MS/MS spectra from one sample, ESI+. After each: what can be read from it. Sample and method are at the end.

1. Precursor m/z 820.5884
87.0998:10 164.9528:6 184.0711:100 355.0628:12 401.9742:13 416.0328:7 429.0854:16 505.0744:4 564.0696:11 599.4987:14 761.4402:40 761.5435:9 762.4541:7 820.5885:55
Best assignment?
Best ion formula, uncertain: C47H83NO8P+. RT = 351 s

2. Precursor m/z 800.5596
86.0970:11[C5H12N+] 145.9934:3 162.9545:7 184.0737:100 185.0763:12 196.0717:6 265.2672:3 579.5380:4 659.5576:4 741.4767:10 741.5078:6 782.6655:3 788.6185:3 789.6194:2 792.1560:3 800.5551:43[C45H80NNaO7P+ (precursor)]
Best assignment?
Best ion formula, uncertain: C45H80NNaO7P+. This ion alone may not settle the call. (p = 0.50). RT = 406 s

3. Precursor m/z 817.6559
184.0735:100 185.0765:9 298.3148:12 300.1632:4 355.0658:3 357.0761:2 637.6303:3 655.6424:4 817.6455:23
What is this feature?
Probably PC 38:1, C46H90NO8P, as [M+H]+. The selected precursor is its M+1 isotope peak. (p = 0.85). RT = 425 s

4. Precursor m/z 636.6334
100.0831:10 197.1887:10[C13H25O+] 211.2035:4 252.2692:22[C17H34N+] 264.2679:100[C18H34N+] 278.2808:5 283.2771:5 618.6169:39[C41H80NO2+ (H2O lost)]
What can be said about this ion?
Tentatively the lipid Cer 41:1;O2 (C41H81NO3, [M+H]+). (p = 0.52). RT = 436 s

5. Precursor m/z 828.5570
184.0691:23 185.0764:36 281.0500:7 477.0073:22 769.5010:100[C43H73NNaO7P+•] 811.5914:13
What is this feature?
Best ion formula, uncertain: C46H80NNaO8P+. RT = 402 s

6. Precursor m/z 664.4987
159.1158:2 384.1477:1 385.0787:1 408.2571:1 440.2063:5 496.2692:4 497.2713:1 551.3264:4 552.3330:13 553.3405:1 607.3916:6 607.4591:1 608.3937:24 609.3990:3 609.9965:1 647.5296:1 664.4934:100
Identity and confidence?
Best ion formula, uncertain: C35H71NO8P+. The call may need more than this one scan. RT = 399 s

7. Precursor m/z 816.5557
98.9826:7 184.0726:100[C5H15NO4P+] 184.2044:7 185.0758:8 186.0800:14 415.0375:19 559.1334:5 654.6106:3 675.5289:6 757.5200:10[C45H74O7P+ (C2H5NO lost)] 816.5515:82[C47H79NO8P+ (precursor)]
Identity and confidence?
Best ion formula, uncertain: C47H79NO8P+. A better scan would help confirm this. (p = 0.62). RT = 403 s

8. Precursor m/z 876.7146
83.0885:13 109.0989:57 193.1967:21 265.2444:11 275.2726:12[C20H35+] 575.4966:62[C35H68NaO4+] 576.5088:59[C38H67NNaO+] 577.5153:52 578.5196:72 579.5233:100 601.5162:30 602.5183:61 603.5270:70 604.5361:48 605.5316:15 859.7587:23
Which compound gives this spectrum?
Best ion formula, uncertain: C54H95NNaO6+. This ion alone may not settle the call. (p = 0.55). RT = 471 s

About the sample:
MS platform: 6560 Q-TOF LC/MS
Preparation in this study: Lipid extraction of zebrafish liver; LC-MS/MS on an Agilent 6560 ion mobility Q-TOF, MS2 acquisition of pooled QC samples.
Study design: Untargeted LC-HRMS lipidomics platform applied to zebrafish liver tissue.
Run type: pooled QC
Study: Lipidomics of zebrafish liver tissues
Repository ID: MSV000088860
